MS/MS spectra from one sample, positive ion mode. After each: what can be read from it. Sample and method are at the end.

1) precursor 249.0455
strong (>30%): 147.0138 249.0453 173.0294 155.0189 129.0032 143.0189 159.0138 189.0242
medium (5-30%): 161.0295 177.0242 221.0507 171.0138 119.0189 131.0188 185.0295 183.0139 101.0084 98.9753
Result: Neutral losses: CO to 221.0507, C2H4O2 to 189.0242, CH2O2 + H2O to 185.0295. Formula: undetermined. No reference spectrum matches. It comes off at 15 s.

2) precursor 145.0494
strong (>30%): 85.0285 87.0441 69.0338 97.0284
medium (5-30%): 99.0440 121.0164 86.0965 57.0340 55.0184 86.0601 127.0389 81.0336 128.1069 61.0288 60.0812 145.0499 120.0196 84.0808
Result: Neutral losses: CH2O2 to 99.0440, C2H4O2 to 85.0285. By mass alone: 127.0389 C6H7O3+, 99.0440 C5H7O2+, 97.0284 C5H5O2+, 87.0441 C4H7O2+, 85.0285 C4H5O2+, 81.0336 C5H5O+, 69.0338 C4H5O+, 61.0288 C2H5O2+, 57.0340 C3H5O+. Formula: undetermined. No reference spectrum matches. It comes off at 18 s.

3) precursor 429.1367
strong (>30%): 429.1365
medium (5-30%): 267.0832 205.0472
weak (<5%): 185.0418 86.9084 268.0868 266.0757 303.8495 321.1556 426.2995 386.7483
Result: Tentatively COc1cc(C(O)C(O)CO)cc(OC)c1OC1OC(CO)C(O)C(O)C1O or a related isomer (C17H26O11, [M+Na]+). Class: Organooxygen compounds. It comes off at 18 s.
Annotated peaks: 185.0418: C6H10NaO5+ | 205.0472: C9H10NaO4+ | 267.0832: C11H16NaO6+ | 429.1365: precursor
Chance of each structure for C17H26O11 [M+Na]+: COc1cc(C(O)C(O)CO)cc(OC)c1OC1OC(CO)C(O)C(O)C1O: 0.68 | something else: 0.32

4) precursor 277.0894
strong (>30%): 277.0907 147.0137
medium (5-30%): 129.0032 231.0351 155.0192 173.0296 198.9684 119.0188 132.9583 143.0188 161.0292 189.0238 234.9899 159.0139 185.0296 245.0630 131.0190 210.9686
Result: Neutral losses: CH4O to 245.0630. Formula: undetermined. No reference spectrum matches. It comes off at 19 s.

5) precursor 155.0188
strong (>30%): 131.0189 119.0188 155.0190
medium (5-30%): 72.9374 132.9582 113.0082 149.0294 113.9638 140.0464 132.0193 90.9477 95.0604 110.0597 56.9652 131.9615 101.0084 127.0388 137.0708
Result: Neutral losses: C2H2O to 113.0082. Formula: undetermined. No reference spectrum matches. It comes off at 20 s.

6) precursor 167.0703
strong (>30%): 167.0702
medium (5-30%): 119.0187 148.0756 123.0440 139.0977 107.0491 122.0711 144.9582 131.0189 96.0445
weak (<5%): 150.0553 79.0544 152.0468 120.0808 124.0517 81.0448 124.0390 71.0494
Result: Neutral losses: C2H4O2 to 107.0491. By mass alone: 124.0390 C6H6NO2+, 123.0440 C7H7O2+, 122.0711 C6H8N3+, 107.0491 C7H7O+, 96.0445 C5H6NO+, 79.0544 C6H7+, 71.0494 C4H7O+. Formula: undetermined. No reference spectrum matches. It comes off at 20 s.

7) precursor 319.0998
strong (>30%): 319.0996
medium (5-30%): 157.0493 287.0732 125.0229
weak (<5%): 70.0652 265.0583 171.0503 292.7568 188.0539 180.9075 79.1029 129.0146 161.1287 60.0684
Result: Neutral losses: CH4O to 287.0732. By mass alone: 157.0493 C7H9O4+, 125.0229 C6H5O3+, 70.0652 C4H8N+. Formula: undetermined. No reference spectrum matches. It comes off at 22 s.

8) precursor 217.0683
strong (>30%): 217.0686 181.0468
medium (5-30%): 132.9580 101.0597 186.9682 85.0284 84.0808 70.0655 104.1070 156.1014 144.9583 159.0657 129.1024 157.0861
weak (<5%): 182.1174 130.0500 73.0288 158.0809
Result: Neutral losses: 2 H2O to 181.0468. By mass alone: 101.0597 C5H9O2+, 73.0288 C3H5O2+, 70.0655 C4H8N+. Formula: undetermined. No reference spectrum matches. It comes off at 22 s.

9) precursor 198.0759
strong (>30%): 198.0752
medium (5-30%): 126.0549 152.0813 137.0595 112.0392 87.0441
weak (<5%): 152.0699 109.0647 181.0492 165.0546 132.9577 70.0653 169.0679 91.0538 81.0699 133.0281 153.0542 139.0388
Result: C9H12NO4+; most likely C9H11NO4 as [M+H]+. No structure assigned. It comes off at 23 s.
Annotated peaks: 70.0653: C4H8N+ | 81.0699: C6H9+ | 87.0441: C4H7O2+ | 91.0538: C7H7+ | 109.0647: C7H9O+ (C2H3NO3 lost) | 112.0392: C5H6NO2+ (C4H6O2 lost) | 126.0549: C6H8NO2+ (C3H4O2 lost) | 133.0281: C8H5O2+ (CH7NO2 lost) | 137.0595: C8H9O2+ (CH3NO2 lost) | 139.0388: C7H7O3+ (C2H5NO lost) | 152.0699: C8H10NO2+ (CH2O2 lost) | 153.0542: C8H9O3+ (CH3NO lost) | 181.0492: C9H9O4+ (NH3 lost) | 198.0752: precursor
Chance of each structure for C9H11NO4 [M+H]+: 4-(3-hydroxy-2-oxo-1-pyridinyl)butanoic acid, O=C(O)CCCn1cccc(O)c1=O: 0.05 | Endostemonine B, CC(CC(=O)O)OC(=O)c1ccc[nH]1: 0.05 | something else: 0.90

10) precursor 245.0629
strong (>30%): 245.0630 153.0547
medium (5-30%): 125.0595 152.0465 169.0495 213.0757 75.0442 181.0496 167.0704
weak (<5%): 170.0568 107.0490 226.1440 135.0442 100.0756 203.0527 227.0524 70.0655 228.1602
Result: Ranked ion formulas (unconfirmed): C8H14NaO7+ (59% of fragment height). The first would be C8H14O7 as [M+Na]+. Assuming C8H14NaO7+: main product ions: 227.0524 C8H12NaO6+, 203.0527 C6H12NaO6+, 169.0495 C8H9O4+, 153.0547 C8H9O3+, 125.0595 C7H9O2+, 107.0490 C7H7O+, 75.0442 C3H7O2+. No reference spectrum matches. It comes off at 23 s.

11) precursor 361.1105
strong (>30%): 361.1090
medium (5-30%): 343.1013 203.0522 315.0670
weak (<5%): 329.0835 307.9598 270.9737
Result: C13H22NaO10+; most likely C13H22O10 as [M+Na]+. No structure assigned. It comes off at 25 s.

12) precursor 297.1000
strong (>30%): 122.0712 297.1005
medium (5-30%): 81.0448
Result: Tentative composition C12H17N4O3S+. It comes off at 25 s.
Annotated peaks: 81.0448: C4H5N2+ | 122.0712: C6H8N3+ | 297.1005: precursor

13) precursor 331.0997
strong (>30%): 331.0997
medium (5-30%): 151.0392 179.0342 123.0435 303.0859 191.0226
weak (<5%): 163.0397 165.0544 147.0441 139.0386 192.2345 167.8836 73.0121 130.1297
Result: Ranked ion formulas (unconfirmed): C12H20NaO9+ (57% of fragment height); C18H19O4S+ (57% of fragment height). The first would be C12H20O9 as [M+Na]+. Assuming C12H20NaO9+: main product ions: 179.0342 C9H7O4+, 165.0544 C9H9O3+, 163.0397 C9H7O3+, 151.0392 C8H7O3+, 147.0441 C9H7O2+, 139.0386 C7H7O3+, 123.0435 C7H7O2+. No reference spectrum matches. It comes off at 27 s.

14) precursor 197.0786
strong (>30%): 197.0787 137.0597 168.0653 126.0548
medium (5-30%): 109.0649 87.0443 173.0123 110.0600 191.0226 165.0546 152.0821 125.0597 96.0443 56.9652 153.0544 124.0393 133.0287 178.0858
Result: Tentative composition C8H14NaO4+. The call may need more than this one scan. It comes off at 27 s.

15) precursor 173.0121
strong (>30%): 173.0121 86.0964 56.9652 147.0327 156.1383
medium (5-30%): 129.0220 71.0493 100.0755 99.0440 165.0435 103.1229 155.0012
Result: Neutral losses: CO2 to 129.0220. By mass alone: 99.0440 C5H7O2+. Formula: undetermined. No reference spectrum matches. It comes off at 28 s.

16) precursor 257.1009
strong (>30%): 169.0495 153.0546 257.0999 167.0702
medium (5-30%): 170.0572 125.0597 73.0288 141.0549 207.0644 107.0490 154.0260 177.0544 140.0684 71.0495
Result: Tentative composition C12H17O6+. It comes off at 28 s.
Annotated peaks: 71.0495: C4H7O+ | 73.0288: C3H5O2+ | 107.0490: C7H7O+ | 125.0597: C7H9O2+ | 141.0549: C7H9O3+ | 153.0546: C8H9O3+ | 167.0702: C9H11O3+ (C3H6O3 lost) | 169.0495: C8H9O4+ (C4H8O2 lost) | 170.0572: C8H10O4+• | 177.0544: C10H9O3+ (C2H8O3 lost) | 207.0644: C11H11O4+ (CH6O2 lost) | 257.0999: precursor

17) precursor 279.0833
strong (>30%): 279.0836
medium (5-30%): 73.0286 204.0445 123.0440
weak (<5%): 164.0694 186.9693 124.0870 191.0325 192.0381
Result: Tentative composition C12H16NaO6+. This ion alone may not settle the call. It comes off at 28 s.

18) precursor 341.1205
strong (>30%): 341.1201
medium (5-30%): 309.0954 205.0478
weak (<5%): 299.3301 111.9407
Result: Tentative composition C14H22NaO8+. It comes off at 29 s.

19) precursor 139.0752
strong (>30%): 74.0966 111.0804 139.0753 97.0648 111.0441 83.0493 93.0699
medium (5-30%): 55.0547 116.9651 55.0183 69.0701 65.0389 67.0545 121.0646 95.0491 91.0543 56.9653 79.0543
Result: The ion is C8H11O2+. It comes off at 29 s.
Annotated peaks: 55.0183: C3H3O+ (C5H8O lost) | 55.0547: C4H7+ (C4H4O2 lost) | 65.0389: C5H5+ (C3H6O2 lost) | 67.0545: C5H7+ (C3H4O2 lost) | 69.0701: C5H9+ (C3H2O2 lost) | 79.0543: C6H7+ (C2H4O2 lost) | 83.0493: C5H7O+ (C3H4O lost) | 91.0543: C7H7+ (CH4O2 lost) | 93.0699: C7H9+ (CH2O2 lost) | 95.0491: C6H7O+ (C2H4O lost) | 97.0648: C6H9O+ (C2H2O lost) | 111.0441: C6H7O2+ (C2H4 lost) | 111.0804: C7H11O+ (CO lost) | 121.0646: C8H9O+ (H2O lost) | 139.0753: precursor

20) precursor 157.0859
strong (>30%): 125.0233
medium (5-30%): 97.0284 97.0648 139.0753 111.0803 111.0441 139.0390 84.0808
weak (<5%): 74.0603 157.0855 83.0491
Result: C8H13O3+; most likely C8H12O3 as [M+H]+. No structure assigned. Much of the strong signal is not assigned to this ion. It comes off at 30 s.

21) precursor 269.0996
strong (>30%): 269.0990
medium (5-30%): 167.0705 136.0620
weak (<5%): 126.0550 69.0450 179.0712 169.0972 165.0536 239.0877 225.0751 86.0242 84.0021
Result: By mass alone: 136.0620 C5H6N5+, 126.0550 C6H8NO2+, 69.0450 C3H5N2+. Formula: undetermined. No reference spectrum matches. It comes off at 31 s.

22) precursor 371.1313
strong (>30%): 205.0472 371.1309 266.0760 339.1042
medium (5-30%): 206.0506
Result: Ranked ion formulas (unconfirmed): C15H24NaO9+ (71% of fragment height). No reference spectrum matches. It comes off at 31 s.

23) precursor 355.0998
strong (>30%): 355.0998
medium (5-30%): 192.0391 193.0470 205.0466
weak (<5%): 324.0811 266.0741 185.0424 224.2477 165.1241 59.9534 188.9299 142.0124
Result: Tentatively Leonuriside A, COc1cc(O)cc(OC)c1OC1OC(CO)C(O)C(O)C1O or a related isomer (C14H20O9, [M+Na]+). It comes off at 32 s.
Annotated peaks: 185.0424: C6H10NaO5+ | 192.0391: C8H9NaO4+• | 193.0470: C8H10NaO4+ | 205.0466: C9H10NaO4+ | 324.0811: C13H17NaO8+• | 355.0998: precursor
Chance of each structure for C14H20O9 [M+Na]+: Leonuriside A, COc1cc(O)cc(OC)c1OC1OC(CO)C(O)C(O)C1O: 0.32 | Koaburaside, COc1cc(OC2OC(CO)C(O)C(O)C2O)cc(OC)c1O: 0.16 | something else: 0.52

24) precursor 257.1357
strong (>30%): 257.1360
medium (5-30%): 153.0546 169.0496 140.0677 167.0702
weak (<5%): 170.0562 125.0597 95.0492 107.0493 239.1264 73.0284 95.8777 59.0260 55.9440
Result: By mass alone: 170.0562 C6H8N3O3+, 73.0284 C3H5O2+. Formula: undetermined. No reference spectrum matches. It comes off at 32 s.

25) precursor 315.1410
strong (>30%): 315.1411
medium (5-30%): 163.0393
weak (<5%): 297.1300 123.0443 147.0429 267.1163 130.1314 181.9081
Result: Neutral losses: H2O to 297.1300. Ranked ion formulas (unconfirmed): C13H24NaO7+ (54% of fragment height). The first would be C13H24O7 as [M+Na]+. Assuming C13H24NaO7+: assigned ions: 297.1300 C13H22NaO6+, 163.0393 C9H7O3+, 123.0443 C7H7O2+. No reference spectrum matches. It comes off at 33 s.

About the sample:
Sample origin: Homo sapiens
Mass spectrometer: Q Exactive
Study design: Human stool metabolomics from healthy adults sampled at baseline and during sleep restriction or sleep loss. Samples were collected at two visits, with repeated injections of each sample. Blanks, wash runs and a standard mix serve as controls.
Sample: material: stool; treatment: sleep restriction/sleep loss; time: visit 2; extract: ethanol-water (9:1); method: C18 reverse phase, positive mode, Q Exactive
Title: ONR Primary - Stool
